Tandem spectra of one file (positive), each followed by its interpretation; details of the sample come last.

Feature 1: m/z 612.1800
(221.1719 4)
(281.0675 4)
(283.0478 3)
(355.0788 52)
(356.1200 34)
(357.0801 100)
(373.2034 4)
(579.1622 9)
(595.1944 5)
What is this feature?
Likely siloxane background ion. A better scan would help confirm this. Confidence 0.91. Retention time: 1233 s.

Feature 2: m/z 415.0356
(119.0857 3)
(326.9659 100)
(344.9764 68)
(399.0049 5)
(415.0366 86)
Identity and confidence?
Likely inorganic or metal-containing ion. Confidence 0.80. Retention time: 1229 s.

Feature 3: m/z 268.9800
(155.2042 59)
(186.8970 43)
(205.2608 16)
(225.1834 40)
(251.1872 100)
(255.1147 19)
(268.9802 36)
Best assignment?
Likely inorganic or metal-containing ion. A better scan would help confirm this. Confidence 0.77. Retention time: 1230 s.

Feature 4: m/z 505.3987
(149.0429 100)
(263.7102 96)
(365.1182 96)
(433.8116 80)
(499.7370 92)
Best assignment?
Tentative composition C30H53N2O4+. A better scan would help confirm this. Retention time: 1157 s.

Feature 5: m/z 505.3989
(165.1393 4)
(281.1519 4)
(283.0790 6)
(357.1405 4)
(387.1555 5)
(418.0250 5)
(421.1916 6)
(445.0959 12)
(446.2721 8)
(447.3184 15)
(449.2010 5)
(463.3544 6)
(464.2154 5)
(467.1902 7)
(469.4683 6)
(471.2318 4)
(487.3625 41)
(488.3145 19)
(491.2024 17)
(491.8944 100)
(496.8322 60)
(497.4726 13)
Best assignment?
Tentative composition C30H53N2O4+. A better scan would help confirm this. Retention time: 1173 s.

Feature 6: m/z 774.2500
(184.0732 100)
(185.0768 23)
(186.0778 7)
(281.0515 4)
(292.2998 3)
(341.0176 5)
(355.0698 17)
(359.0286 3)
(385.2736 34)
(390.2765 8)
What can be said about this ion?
Likely siloxane background ion. A better scan would help confirm this. Confidence 0.93. Retention time: 1191 s.

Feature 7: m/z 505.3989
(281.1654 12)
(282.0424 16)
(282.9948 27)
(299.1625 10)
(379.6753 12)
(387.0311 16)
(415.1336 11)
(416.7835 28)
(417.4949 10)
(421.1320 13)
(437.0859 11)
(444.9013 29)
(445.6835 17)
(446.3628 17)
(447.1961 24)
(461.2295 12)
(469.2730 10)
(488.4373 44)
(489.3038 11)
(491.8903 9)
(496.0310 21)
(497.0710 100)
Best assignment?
Tentative composition C30H53N2O4+. A better scan would help confirm this. Much of the strong signal is not assigned to this ion. Retention time: 1191 s.

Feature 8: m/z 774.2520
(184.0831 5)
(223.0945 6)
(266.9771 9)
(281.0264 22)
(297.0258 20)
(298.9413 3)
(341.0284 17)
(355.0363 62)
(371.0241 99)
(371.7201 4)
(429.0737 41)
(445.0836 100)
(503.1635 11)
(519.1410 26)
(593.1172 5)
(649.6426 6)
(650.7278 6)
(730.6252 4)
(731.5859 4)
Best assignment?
Likely siloxane background ion. A better scan would help confirm this. Confidence 0.93. Retention time: 1198 s.

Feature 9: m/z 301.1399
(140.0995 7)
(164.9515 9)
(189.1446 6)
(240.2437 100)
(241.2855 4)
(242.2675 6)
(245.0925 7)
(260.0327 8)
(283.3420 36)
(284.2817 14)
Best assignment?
Tentative composition C16H22NaO4+. A better scan would help confirm this. Retention time: 1260 s.

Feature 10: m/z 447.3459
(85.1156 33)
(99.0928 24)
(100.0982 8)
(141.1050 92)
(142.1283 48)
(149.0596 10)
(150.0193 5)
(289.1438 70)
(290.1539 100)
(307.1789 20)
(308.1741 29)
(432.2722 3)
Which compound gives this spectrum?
Tentative composition C28H47O4+. A better scan would help confirm this. Much of the strong signal is not assigned to this ion. Retention time: 1155 s.

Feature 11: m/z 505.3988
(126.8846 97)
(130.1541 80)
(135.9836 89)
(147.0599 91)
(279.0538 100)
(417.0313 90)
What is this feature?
Tentative composition C30H53N2O4+. A better scan would help confirm this. Retention time: 1180 s.

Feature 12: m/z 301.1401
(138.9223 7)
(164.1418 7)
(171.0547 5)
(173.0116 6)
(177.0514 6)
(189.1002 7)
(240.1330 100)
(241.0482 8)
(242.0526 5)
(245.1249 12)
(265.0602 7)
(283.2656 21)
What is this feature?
Ion formula C16H22NaO4+; adduct and structure open. This ion alone may not settle the call. Retention time: 1183 s.

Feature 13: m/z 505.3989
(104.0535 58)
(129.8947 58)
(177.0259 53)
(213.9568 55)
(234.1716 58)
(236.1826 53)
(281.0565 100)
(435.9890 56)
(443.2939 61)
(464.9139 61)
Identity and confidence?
Tentative composition C30H53N2O4+. A better scan would help confirm this. Retention time: 1190 s.

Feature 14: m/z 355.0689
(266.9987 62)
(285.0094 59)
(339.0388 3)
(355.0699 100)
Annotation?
Likely siloxane background ion. Confidence 0.95. Retention time: 1235 s.

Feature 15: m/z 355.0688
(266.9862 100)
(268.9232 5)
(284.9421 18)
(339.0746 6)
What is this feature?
Likely siloxane background ion. A better scan would help confirm this. Confidence 0.93. Retention time: 1226 s.

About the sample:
Sample origin: Homo sapiens
Instrument: LTQ Velos ETD
Material: cerebrospinal fluid
Clinical group: reference population (no known metabolic disease)
Method: lipidomics LC-MS/MS positive mode
Project: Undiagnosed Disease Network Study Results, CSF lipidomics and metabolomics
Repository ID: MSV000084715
